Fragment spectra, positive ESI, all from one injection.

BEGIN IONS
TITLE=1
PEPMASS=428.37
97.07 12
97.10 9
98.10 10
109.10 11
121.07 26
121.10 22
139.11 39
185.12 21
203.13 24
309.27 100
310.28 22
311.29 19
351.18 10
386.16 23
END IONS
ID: Best ion formula, uncertain: C25H50NO4+. Eluted at 12.0 min.

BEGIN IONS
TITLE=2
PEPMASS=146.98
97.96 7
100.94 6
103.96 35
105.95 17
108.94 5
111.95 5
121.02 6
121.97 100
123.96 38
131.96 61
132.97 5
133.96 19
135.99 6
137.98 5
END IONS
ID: Reads as inorganic or metal-containing ion. Eluted at 12.0 min.

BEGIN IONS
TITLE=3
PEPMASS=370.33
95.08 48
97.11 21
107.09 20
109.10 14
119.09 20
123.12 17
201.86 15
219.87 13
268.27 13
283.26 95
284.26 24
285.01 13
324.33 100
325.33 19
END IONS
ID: Best ion formula, uncertain: C22H44NO3+. Eluted at 12.0 min.

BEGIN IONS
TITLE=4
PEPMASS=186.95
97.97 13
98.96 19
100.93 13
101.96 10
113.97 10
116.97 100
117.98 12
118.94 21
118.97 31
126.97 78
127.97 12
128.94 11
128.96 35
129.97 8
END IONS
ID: Reads as inorganic or metal-containing ion. Eluted at 12.0 min.

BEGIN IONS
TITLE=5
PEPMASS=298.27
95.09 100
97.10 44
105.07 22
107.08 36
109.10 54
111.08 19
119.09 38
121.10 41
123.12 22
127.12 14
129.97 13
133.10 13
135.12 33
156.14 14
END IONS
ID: Best ion formula, uncertain: C18H36NO2+. Eluted at 12.0 min.

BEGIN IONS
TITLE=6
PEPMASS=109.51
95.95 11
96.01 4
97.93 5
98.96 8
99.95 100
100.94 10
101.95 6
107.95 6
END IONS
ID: Reads as inorganic or metal-containing ion. Eluted at 12.0 min.

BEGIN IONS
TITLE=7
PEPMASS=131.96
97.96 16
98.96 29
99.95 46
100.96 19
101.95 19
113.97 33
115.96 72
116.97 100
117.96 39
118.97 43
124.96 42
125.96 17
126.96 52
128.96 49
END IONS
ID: Reads as inorganic or metal-containing ion. Eluted at 12.1 min.

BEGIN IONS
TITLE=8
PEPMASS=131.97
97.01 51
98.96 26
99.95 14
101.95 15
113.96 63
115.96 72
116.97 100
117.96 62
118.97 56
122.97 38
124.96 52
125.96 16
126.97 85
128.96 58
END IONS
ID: Reads as inorganic or metal-containing ion. Eluted at 12.1 min.

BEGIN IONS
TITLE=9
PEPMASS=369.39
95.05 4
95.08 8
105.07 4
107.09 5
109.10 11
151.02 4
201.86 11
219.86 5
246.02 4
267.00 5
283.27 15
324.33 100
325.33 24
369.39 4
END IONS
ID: Best ion formula, uncertain: C23H49N2O+. Eluted at 12.1 min.
Possible structures for C23H48N2O [M+H]+ (probability): Stearamidopropyl dimethylamine, CCCCCCCCCCCCCCCCCC(=O)NCCCN(C)C, p=0.31; N-[3-(dimethylamino)propyl]-16-methylheptadecanamide, CC(C)CCCCCCCCCCCCCCC(=O)NCCCN(C)C, p=0.10; N-[1-(dimethylamino)propan-2-yl]octadecanamide, CCCCCCCCCCCCCCCCCC(=O)NC(C)CN(C)C, p=0.03; something else, p=0.56

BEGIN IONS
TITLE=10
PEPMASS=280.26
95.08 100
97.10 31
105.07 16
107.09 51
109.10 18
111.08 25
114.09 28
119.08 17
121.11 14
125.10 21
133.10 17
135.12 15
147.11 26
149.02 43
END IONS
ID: Best ion formula, uncertain: C18H34NO+. Eluted at 12.1 min.

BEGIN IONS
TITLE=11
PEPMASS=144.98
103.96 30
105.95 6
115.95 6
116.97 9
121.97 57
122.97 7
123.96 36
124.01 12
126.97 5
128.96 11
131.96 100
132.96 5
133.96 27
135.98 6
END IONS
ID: Reads as inorganic or metal-containing ion. Eluted at 12.2 min.

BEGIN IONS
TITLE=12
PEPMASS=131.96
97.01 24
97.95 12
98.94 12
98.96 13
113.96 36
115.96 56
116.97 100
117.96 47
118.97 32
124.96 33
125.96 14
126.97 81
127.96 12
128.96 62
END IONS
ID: Reads as inorganic or metal-containing ion. Eluted at 12.2 min.

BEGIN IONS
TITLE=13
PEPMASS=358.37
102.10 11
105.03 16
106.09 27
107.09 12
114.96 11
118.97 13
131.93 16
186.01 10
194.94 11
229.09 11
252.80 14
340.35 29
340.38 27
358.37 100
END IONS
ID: Best ion formula, uncertain: C22H48NO2+. Eluted at 12.2 min.

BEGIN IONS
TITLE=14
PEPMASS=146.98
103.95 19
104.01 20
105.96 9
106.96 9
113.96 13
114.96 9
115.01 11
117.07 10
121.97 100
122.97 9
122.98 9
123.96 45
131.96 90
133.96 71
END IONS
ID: Reads as inorganic or metal-containing ion. Eluted at 12.2 min.

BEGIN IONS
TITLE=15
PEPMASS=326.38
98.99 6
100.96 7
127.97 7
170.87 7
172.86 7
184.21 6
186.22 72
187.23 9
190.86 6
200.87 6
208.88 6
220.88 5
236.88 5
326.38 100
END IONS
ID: [M]+ of C22H48N; a weak lead is Didecyl-dimethylammonium, CCCCCCCCCC[N+](C)(C)CCCCCCCCCC or something close to it. Likely class: Organonitrogen compounds. Eluted at 12.3 min.
Possible structures for C22H48N [M]+ (probability): Didecyl-dimethylammonium, CCCCCCCCCC[N+](C)(C)CCCCCCCCCC, p=0.56; something else, p=0.44

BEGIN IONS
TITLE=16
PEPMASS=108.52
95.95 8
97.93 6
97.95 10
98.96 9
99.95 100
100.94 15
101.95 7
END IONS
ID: Reads as inorganic or metal-containing ion. Eluted at 12.3 min.

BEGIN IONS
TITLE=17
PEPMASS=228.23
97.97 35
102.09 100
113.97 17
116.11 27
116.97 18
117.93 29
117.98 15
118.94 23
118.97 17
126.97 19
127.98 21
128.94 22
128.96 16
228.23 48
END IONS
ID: Best ion formula, uncertain: C14H30NO+. Eluted at 12.3 min.

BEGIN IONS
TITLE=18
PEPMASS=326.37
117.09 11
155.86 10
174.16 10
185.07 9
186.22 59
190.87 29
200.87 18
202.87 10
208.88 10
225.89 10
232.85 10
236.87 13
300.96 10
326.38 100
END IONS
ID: Best ion formula, uncertain: C22H48N+. This scan alone may not settle the call. Eluted at 12.3 min.

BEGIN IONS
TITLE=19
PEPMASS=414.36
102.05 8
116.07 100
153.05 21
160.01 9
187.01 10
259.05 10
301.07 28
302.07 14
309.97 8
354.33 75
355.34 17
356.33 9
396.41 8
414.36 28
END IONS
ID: Best ion formula, uncertain: C24H48NO4+. Eluted at 12.4 min.

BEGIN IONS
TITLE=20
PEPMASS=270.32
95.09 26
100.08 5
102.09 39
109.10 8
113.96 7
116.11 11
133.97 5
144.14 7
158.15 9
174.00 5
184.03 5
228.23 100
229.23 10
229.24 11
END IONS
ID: Ion formula C18H40N+; adduct and structure open. Eluted at 12.4 min.

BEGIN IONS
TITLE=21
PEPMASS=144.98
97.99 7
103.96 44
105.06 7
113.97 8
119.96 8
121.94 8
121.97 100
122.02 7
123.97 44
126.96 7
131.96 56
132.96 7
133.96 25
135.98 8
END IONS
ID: Reads as inorganic or metal-containing ion. Eluted at 12.4 min.

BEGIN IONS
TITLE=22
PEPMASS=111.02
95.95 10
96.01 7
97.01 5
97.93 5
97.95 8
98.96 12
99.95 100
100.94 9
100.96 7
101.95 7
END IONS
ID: Reads as inorganic or metal-containing ion. Eluted at 12.5 min.

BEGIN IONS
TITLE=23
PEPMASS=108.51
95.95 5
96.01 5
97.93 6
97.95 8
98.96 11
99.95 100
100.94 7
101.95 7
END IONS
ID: Reads as inorganic or metal-containing ion. Eluted at 12.5 min.

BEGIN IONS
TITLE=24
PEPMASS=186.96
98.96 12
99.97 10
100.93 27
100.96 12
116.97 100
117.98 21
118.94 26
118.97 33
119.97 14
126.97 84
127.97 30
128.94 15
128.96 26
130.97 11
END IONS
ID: Reads as inorganic or metal-containing ion. Eluted at 12.5 min.

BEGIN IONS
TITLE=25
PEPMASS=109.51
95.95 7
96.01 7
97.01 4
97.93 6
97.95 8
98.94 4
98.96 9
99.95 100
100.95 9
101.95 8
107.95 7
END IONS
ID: Reads as inorganic or metal-containing ion. Eluted at 12.5 min.

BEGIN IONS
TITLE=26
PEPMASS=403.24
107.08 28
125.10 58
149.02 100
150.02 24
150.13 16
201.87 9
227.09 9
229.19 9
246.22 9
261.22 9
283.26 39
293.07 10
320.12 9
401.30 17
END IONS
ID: Best ion formula, uncertain: C24H35O5+. This scan alone may not settle the call. Eluted at 12.5 min.

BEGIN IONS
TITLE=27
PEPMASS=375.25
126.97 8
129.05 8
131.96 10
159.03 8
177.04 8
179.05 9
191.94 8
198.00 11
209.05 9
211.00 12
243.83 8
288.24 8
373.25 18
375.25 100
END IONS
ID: Best ion formula, uncertain: C21H36NaO4+. Another ion of the same compound would help confirm this. Eluted at 12.5 min.

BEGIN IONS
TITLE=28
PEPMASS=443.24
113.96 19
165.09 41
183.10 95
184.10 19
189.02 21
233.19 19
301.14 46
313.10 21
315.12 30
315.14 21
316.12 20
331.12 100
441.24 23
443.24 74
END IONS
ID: Best ion formula, uncertain: C25H34F2NaO3+. This scan alone may not settle the call. Eluted at 12.6 min.

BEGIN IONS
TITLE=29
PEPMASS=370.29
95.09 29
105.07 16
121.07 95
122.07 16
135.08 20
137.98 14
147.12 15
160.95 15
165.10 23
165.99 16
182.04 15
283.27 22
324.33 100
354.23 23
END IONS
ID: Best ion formula, uncertain: C21H40NO4+. This scan alone may not settle the call. Eluted at 12.6 min.

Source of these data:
Acquired on: compact
Sample metadata: method: LC-MS/MS, Bruker compact; run type: blank
Title: 20200304 WT laeA P.solitum extracts
Tags: fungi, laeA
